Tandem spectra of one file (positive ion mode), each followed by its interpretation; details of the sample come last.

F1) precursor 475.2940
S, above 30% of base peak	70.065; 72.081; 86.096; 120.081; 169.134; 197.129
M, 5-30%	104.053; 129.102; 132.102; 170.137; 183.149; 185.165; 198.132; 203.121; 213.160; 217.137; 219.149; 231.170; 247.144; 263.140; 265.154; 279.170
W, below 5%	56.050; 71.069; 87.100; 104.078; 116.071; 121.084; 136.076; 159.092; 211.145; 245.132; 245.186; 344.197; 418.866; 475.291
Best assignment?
Candidate ion formulas, none certain: C22H43N4O5S+ (score 0.09, explains 90%). By mass alone: 169.134 C9H17N2O+, 132.102 C6H14NO2+, 129.102 C6H13N2O+, 120.081 C8H10N+, 86.096 C5H12N+, 72.081 C4H10N+, 70.065 C4H8N+. Possible markers: 120.081 (phenylalanine immonium), 86.096 (leucine or isoleucine immonium), 70.065 (proline immonium). Elutes at 3.0 min.

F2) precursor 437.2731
S, above 30% of base peak	86.096 [C5H12N+]; 324.189 [C14H27N3NaO4+]; 437.273 [precursor]
M, 5-30%	70.065 [C4H8N+]; 72.081 [C4H10N+]; 84.081 [C5H10N+]; 87.100; 110.071 [C5H8N3+]; 120.081 [C8H10N+]; 129.103 [C6H13N2O+]; 132.081 [C9H10N+]; 136.076 [C8H10NO+]; 149.024 [C8H5O3+]; 166.086 [C9H12NO2+]; 187.087 [C11H11N2O+]; 199.181 [C11H23N2O+]; 211.105 [C8H16N2NaO3+]; 227.175 [C12H23N2O2+]; 246.123 [C13H19NaO3+•]; 274.118; 317.095
W, below 5%	68.911; 97.987; 114.111; 132.102 [C6H14NO2+]; 149.827; 159.092; 188.105; 295.266; 321.164; 325.192; 372.677; 378.848; 429.810; 431.448
Best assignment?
Likely formula C20H38N4O5 ([M+Na]+, ion C20H38N4NaO5+). This ion alone may not settle the call. Confidence 0.71. Elutes at 3.0 min.

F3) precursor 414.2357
S, above 30% of base peak	86.096 [C5H12N+]
M, 5-30%	70.065 [C4H8N+]; 72.081 [C4H10N+]; 120.081 [C8H10N+]; 132.102 [C6H14NO2+]; 143.118 [C7H15N2O+]; 171.113 [C8H15N2O2+]; 188.068 [C9H11NNaO2+]; 189.123 [C8H17N2O3+]; 199.181 [C11H23N2O+]; 227.175 [C12H23N2O2+]; 245.186 [C12H25N2O3+]; 267.168 [C12H24N2NaO3+]; 284.197 [C14H26N3O3+]; 414.236 [precursor]
W, below 5%	84.081; 87.100; 91.888; 91.891; 121.085; 129.103; 142.123; 154.084; 164.069; 220.152; 301.153; 302.208; 325.159
What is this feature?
[M+Na]+ of C21H33N3O4; a weak lead is Leu-Phe-Ile, CCC(C)C(NC(=O)C(Cc1ccccc1)NC(=O)C(N)CC(C)C)C(=O)O or something close to it. This ion alone may not settle the call. Confidence 0.51. Elutes at 3.0 min.

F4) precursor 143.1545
S, above 30% of base peak	84.960; 100.112 [C6H14N+]; 114.115
M, 5-30%	72.081 [C4H10N+]; 79.018; 85.076 [C4H9N2+]; 98.096 [C6H12N+]; 102.970; 115.119; 120.024; 121.966; 143.155 [precursor]
W, below 5%	55.055; 70.065; 86.096; 88.023; 97.008; 98.060; 99.044; 101.071; 101.116; 102.013; 103.956; 113.107; 115.123; 120.981; 122.019; 126.128
Best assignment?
Likely formula C8H18N2 ([M+H]+, ion C8H19N2+). Confidence 0.74. Elutes at 3.1 min.

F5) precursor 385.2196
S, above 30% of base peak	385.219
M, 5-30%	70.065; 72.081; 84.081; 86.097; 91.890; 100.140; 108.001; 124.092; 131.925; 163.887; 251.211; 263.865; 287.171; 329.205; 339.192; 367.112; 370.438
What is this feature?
By mass alone: 86.097 C5H12N+, 84.081 C5H10N+, 72.081 C4H10N+, 70.065 C4H8N+. Possible markers: 86.097 (leucine or isoleucine immonium), 84.081 (lysine or pipecolate immonium), 70.065 (proline immonium). Elutes at 3.1 min.

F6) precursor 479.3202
S, above 30% of base peak	86.096 [C5H12N+]; 120.081 [C8H10N+]; 173.129 [C8H17N2O2+]; 366.236 [C17H33N3NaO4+]
M, 5-30%	70.065 [C4H8N+]; 72.081 [C4H10N+]; 84.081 [C5H10N+]; 91.889; 132.102 [C6H14NO2+]; 136.076 [C8H10NO+]; 159.092 [C10H11N2+]; 166.086 [C9H12NO2+]; 201.124 [C9H17N2O3+]; 207.113 [C11H15N2O2+]; 253.152 [C11H22N2NaO3+]; 279.170 [C15H23N2O3+]; 280.173; 367.238; 479.320 [precursor]
W, below 5%	78.971; 87.100; 94.093; 105.066; 121.084; 129.102; 136.907; 154.084; 228.799; 267.168 [C12H24N2NaO3+]; 458.540
Which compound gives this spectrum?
Ion formula probably C23H44N4NaO5+. Confidence 0.51. Elutes at 3.1 min.

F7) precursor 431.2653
S, above 30% of base peak	86.096 [C5H12N+]; 199.181 [C11H23N2O+]
M, 5-30%	70.065 [C4H8N+]; 84.081 [C5H10N+]; 87.100; 120.081 [C8H10N+]; 159.092 [C10H11N2+]; 166.086 [C9H12NO2+]; 188.071 [C11H10NO2+]; 200.184; 205.097 [C11H13N2O2+]; 211.108 [C10H15N2O3+]; 227.175 [C12H23N2O2+]
W, below 5%	69.070; 69.925; 72.081; 72.964; 129.102; 132.081; 141.103; 144.081; 146.061; 235.767
Identity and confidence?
Likely formula C23H34N4O4 ([M+H]+, ion C23H35N4O4+). Likely class: Polypeptides. Confidence 0.99. Elutes at 3.1 min.
Structure candidates for C23H34N4O4 [M+H]+, most likely first: CC(C)CC(N)C(=O)NC(CC(C)C)C(=O)NC(Cc1c[nH]c2ccccc12)C(=O)O 0.17 | CCC(C)C(N)C(=O)NC(CC(C)C)C(=O)NC(Cc1c[nH]c2ccccc12)C(=O)O 0.12 | CCC(C)C(NC(=O)C(N)CC(C)C)C(=O)NC(Cc1c[nH]c2ccccc12)C(=O)O 0.10 | CCC(C)C(N)C(=O)NC(C(=O)NC(Cc1c[nH]c2ccccc12)C(=O)O)C(C)CC 0.08 | other 0.53

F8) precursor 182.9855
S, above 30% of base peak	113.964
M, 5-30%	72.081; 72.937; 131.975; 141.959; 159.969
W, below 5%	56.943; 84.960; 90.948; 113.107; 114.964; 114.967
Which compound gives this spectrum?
Reads as inorganic or metal-containing ion. Confidence 0.80. Elutes at 3.1 min.

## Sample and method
Organism or sample type: Enterococcus faecalis
MS platform: Q Exactive
Preparation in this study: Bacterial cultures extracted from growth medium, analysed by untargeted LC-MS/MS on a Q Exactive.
Sample metadata: treatment: no bile acids (control); strain: G000007785 | Enterococcus faecalis SF19; material: bacterial culture; time: 72 h
Title: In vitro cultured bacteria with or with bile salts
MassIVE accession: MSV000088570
